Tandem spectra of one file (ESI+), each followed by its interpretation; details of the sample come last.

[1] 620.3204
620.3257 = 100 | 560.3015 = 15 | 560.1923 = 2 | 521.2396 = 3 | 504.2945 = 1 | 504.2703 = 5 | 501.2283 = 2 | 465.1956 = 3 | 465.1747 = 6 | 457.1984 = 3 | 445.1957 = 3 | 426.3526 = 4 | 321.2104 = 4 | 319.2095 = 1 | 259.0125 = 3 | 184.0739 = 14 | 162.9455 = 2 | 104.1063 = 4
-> Mass differences fit C2H4O2 to 560.3015. Low-mass fragments fit 104.1063 C5H14NO+. Possible markers: 104.1063 (choline). Eluted at 113 s.

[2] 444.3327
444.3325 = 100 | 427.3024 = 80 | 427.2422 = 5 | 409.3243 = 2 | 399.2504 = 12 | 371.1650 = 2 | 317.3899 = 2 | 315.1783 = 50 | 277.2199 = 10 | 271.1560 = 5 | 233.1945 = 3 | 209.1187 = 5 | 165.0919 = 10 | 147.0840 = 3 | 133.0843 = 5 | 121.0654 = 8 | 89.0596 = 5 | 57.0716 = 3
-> Tentative composition C24H46NO6+. This scan alone may not settle the call. Eluted at 76 s.

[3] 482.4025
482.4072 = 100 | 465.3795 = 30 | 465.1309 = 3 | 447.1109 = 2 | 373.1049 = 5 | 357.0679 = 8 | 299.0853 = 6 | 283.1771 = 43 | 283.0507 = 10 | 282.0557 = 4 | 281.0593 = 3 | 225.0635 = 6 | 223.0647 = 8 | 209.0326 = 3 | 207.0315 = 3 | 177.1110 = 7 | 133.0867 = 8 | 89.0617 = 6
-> Mass differences fit NH3 to 465.3795. Low-mass fragments fit 133.0867 C6H13O3+. Possible markers: 133.0867 (polyethylene glycol unit). Eluted at 135 s.

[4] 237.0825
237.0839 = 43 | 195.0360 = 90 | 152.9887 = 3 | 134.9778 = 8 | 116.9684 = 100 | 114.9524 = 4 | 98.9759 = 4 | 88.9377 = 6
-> Probably not a sample metabolite as such: calcium adduct ion, CaC8H21O3S+. Eluted at 135 s.

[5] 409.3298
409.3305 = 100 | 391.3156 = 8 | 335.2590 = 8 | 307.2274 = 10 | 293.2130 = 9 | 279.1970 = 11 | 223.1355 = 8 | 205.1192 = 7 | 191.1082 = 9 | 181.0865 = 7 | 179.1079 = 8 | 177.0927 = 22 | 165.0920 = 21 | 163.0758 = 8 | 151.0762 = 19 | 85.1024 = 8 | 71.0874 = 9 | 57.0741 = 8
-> Low-mass fragments fit 85.1024 C6H13+. Eluted at 121 s.

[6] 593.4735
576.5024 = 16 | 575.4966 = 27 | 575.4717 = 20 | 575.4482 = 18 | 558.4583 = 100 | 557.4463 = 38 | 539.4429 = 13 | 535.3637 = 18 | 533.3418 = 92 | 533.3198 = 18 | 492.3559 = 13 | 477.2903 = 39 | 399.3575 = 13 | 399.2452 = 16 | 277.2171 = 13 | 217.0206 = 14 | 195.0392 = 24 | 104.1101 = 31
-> Mass differences fit 3 H2O to 539.4429. Composition C36H65O6+; not identified further. This scan alone may not settle the call. Eluted at 123 s.

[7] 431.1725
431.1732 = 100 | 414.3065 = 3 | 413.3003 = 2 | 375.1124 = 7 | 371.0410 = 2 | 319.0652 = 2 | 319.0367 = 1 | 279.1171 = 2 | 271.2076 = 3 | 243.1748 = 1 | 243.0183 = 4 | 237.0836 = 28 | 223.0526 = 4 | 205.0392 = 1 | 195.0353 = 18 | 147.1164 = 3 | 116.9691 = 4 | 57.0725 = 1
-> Mass differences fit C4H8 to 375.1124. Low-mass fragments fit 147.1164 C11H15+. Eluted at 86 s.

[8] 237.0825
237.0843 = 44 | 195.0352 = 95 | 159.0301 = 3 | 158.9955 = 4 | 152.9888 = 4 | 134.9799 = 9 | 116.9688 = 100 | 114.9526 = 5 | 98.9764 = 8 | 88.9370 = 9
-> Probably not a sample metabolite as such: calcium adduct ion, CaC8H21O3S+. Eluted at 78 s.

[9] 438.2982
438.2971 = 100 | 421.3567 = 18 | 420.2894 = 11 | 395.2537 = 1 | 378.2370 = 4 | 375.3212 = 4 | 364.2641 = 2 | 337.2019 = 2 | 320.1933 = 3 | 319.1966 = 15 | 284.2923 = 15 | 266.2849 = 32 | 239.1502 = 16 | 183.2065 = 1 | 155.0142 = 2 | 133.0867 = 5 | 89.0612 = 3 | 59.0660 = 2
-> Mass differences fit H2O to 420.2894. Composition C21H45NO6P+; not identified further. This scan alone may not settle the call. Eluted at 124 s.

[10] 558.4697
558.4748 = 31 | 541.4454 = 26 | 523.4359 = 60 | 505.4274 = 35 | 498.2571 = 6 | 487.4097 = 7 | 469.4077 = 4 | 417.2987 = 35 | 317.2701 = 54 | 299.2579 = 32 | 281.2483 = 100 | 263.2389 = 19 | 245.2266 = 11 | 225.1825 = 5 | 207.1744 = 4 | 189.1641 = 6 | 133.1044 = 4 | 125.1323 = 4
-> Mass differences fit NH3 to 541.4454, H2O + NH3 to 523.4359. Main product ions: 523.4359 C32H59O5+, 505.4274 C32H57O4+, 317.2701 C18H37O4+, 281.2483 C18H33O2+. Tentative composition C32H64NO6+. Eluted at 118 s.

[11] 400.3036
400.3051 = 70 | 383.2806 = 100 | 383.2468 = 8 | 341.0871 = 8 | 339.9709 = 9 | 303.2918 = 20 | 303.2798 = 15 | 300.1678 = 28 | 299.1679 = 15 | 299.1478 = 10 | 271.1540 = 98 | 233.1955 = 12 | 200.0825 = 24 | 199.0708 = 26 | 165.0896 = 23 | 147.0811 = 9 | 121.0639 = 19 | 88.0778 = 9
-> Mass differences fit NH3 to 383.2806. [M+NH4]+ of C22H38O5; best candidate, uncertain: Triton X-45(n=4), CC(C)(C)CC(C)(C)c1ccc(OCCOCCOCCOCCO)cc1. Eluted at 78 s.
Possible structures for C22H38O5 [M+NH4]+ (probability): Triton X-45(n=4), CC(C)(C)CC(C)(C)c1ccc(OCCOCCOCCOCCO)cc1, p=0.58; none of these, p=0.42

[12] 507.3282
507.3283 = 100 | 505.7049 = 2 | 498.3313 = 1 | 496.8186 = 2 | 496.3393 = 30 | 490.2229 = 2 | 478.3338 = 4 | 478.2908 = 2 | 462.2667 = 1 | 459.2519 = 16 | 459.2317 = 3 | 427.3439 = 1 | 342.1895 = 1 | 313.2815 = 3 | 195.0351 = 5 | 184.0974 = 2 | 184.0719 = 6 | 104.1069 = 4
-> Tentative composition C27H48NaO7+. Another ion of the same compound would help confirm this. Eluted at 97 s.

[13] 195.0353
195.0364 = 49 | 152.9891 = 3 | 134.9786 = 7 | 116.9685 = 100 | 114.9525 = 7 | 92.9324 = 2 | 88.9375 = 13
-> Reads as inorganic or metal-containing ion. Eluted at 138 s.

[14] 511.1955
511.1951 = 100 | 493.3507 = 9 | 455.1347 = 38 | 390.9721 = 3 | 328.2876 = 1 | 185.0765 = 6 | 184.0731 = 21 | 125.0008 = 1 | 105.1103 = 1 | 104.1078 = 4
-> Mass differences fit C4H8 to 455.1347. Low-mass fragments fit 104.1078 C5H14NO+. Eluted at 130 s.

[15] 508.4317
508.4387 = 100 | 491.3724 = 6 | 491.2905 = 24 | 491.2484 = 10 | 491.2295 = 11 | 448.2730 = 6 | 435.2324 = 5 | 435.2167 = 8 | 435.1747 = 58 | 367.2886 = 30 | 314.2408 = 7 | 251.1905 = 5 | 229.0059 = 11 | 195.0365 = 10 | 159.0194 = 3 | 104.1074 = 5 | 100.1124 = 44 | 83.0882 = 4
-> Low-mass fragments fit 104.1074 C5H14NO+, 100.1124 C6H14N+. Eluted at 122 s.

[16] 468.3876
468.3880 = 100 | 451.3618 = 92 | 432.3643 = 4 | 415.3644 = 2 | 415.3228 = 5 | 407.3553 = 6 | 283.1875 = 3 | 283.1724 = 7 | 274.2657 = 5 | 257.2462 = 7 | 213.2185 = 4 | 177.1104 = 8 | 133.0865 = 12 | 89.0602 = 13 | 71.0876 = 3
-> Mass differences fit NH3 to 451.3618. C24H54NO7+; most likely C24H50O7 as [M+NH4]+. No structure assigned. Likely class: Organooxygen compounds. This scan alone may not settle the call. Eluted at 111 s.
Possible structures for C24H50O7 [M+NH4]+ (probability): Hexaethylene glycol monododecyl ether, CCCCCCCCCCCCOCCOCCOCCOCCOCCOCCO, p=0.41; CCCCCCCCCCC(C)OCCOCCOCCOCCOCCOCCO (in silico), p=0.04; CCCCCCCC(CCCC)OCCOCCOCCOCCOCCOCCO, p=0.03; none of these, p=0.52

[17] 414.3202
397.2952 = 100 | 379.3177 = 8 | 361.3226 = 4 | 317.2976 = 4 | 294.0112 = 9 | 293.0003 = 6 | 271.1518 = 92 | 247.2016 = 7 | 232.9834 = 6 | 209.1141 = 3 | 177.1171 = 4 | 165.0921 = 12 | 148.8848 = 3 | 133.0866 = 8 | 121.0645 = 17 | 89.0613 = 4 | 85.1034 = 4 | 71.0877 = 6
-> Mass differences fit NH3 to 397.2952. Low-mass fragments fit 133.0866 C6H13O3+. Eluted at 96 s.

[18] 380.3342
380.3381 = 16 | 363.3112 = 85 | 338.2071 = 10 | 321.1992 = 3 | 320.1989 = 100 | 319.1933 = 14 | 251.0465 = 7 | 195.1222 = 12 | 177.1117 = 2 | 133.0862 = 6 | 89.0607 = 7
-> Composition C20H46NO5+; not identified further. Much of the strong signal is not assigned to this ion. Eluted at 117 s.

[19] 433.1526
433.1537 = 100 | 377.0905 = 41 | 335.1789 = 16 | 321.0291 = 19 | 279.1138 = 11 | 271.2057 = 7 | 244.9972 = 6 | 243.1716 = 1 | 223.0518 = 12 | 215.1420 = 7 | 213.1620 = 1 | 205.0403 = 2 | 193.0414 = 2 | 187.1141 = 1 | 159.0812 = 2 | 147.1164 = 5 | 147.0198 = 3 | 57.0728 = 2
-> Mass differences fit C4H8 to 377.0905, H3PO4 to 335.1789. Low-mass fragments fit 147.1164 C11H15+. Formula candidates: C24H27NaO4P+ (88% of fragment height). Eluted at 129 s.

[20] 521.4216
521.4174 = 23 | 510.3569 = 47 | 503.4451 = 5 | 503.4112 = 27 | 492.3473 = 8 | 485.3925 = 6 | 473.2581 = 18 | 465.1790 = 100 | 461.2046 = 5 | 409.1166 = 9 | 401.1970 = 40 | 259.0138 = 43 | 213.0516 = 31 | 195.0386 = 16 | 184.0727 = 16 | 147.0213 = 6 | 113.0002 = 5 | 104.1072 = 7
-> Mass differences fit H2O to 503.4112. Low-mass fragments fit 104.1072 C5H14NO+. Eluted at 123 s.

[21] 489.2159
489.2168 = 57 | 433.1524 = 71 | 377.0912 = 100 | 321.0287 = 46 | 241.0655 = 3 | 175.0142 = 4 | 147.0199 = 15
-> Tentative composition C23H39O7P2+. Another ion of the same compound would help confirm this. Eluted at 130 s.

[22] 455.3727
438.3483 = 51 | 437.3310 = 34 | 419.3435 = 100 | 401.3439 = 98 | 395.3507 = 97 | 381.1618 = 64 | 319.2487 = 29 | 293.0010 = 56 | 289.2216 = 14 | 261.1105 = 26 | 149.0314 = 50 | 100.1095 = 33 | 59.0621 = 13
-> Mass differences fit NH3 to 438.3483, 3 H2O to 401.3439. Eluted at 79 s.

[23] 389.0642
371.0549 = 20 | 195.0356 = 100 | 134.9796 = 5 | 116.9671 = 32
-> The ion at 195.0356 would be the monomer if this is a proton-bound dimer. Mass differences fit H2O to 371.0549. Eluted at 81 s.

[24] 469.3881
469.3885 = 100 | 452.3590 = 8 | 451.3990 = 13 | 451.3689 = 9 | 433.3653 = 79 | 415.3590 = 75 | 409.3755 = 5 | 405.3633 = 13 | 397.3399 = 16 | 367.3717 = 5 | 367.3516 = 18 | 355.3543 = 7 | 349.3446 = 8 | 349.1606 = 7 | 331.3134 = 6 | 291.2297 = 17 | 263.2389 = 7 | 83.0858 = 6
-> Mass differences fit 3 H2O to 415.3590. Low-mass fragments fit 83.0858 C6H11+. Eluted at 97 s.

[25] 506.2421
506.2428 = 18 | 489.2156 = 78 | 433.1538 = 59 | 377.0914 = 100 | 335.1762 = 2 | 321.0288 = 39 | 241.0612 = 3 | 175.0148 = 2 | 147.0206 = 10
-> Fragment formulas: 489.2156 C23H39O7P2+, 433.1538 C19H31O7P2+, 377.0914 C15H23O7P2+, 321.0288 C11H15O7P2+. C23H42NO7P2+; most likely C23H38O7P2 as [M+NH4]+. No structure assigned. Eluted at 135 s.
Possible structures for C23H38O7P2 [M+NH4]+ (probability): CC(C)(C)c1cc(C(C)(C)C)c(OP2OCC3(CO2)COP(=O)(O)OC3)c(C(C)(C)C)c1 (in silico), p=0.18; none of these, p=0.82

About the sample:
Sample origin: Homo sapiens
Clinical group: treatment-resistant depression
Material: blood plasma
Method: QTOF positive mode
Time: baseline before first ECT
Treatment: electroconvulsive therapy
Study: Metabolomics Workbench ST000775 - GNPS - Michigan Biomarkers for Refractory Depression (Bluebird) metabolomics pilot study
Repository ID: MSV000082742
